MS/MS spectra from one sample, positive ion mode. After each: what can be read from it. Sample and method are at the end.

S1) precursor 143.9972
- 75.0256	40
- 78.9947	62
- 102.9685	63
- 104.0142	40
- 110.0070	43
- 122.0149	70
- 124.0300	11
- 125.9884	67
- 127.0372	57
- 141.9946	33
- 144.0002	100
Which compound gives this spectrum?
Reads as inorganic or metal-containing ion. This scan alone may not settle the call. Estimated probability 0.64. tR 4.0 min.

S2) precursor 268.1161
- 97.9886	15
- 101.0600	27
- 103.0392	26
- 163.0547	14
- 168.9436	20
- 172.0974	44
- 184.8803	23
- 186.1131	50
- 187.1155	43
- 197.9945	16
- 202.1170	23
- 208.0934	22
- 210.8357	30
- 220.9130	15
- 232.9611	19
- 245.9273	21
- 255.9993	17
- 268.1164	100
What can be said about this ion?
Tentative composition C11H19NNaO5+. This ion alone may not settle the call. tR 2.8 min.

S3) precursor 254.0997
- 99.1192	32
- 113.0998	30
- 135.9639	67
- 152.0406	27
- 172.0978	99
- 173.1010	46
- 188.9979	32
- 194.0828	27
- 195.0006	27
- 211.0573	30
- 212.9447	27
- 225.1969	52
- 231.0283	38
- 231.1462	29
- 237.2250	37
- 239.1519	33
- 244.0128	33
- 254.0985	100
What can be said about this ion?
Tentative composition C10H17NNaO5+. This ion alone may not settle the call. Much of the strong signal is not assigned to this ion. tR 4.0 min.

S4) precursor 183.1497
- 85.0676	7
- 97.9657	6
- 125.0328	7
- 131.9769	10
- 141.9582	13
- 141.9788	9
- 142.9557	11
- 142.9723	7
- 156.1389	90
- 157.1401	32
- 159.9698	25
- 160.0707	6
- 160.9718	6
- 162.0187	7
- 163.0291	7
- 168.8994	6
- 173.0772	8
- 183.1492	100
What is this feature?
Tentative composition C10H19N2O+. tR 3.3 min.

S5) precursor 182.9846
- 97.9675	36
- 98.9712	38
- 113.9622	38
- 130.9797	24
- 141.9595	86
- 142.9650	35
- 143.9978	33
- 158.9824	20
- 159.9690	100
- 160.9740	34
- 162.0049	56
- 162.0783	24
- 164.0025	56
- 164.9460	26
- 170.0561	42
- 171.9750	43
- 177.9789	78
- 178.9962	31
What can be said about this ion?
Reads as inorganic or metal-containing ion. This scan alone may not settle the call. Estimated probability 0.76. tR 2.8 min.

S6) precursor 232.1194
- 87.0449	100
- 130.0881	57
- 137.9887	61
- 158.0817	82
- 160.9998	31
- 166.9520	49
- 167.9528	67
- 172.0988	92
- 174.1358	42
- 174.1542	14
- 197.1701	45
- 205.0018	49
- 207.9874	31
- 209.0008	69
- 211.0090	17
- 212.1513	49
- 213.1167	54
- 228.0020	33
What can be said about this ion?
Tentative composition C10H18NO5+. Much of the strong signal is not assigned to this ion. tR 3.6 min.

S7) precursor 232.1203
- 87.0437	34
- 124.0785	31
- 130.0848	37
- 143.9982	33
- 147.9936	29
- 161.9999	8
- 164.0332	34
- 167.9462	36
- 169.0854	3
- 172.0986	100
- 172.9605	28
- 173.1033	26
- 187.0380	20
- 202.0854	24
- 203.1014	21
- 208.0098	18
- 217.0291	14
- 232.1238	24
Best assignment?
Tentative composition C10H18NO5+. This scan alone may not settle the call. tR 4.1 min.

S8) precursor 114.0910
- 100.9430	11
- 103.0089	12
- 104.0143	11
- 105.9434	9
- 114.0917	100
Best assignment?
Tentative composition C6H12NO+. tR 2.7 min.

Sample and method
Mass spectrometer: maXis
Study design: Skin swabs from Hadza people and from chimpanzees, plus environmental items such as repellents, were profiled by untargeted LC-MS/MS. The design compares skin of different body sites and species against control blanks.
Method: C18 reversed-phase, positive mode, maXis
Run type: blank
Title: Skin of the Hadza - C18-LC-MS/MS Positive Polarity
Tags: food, honey, plants, environment
Accession: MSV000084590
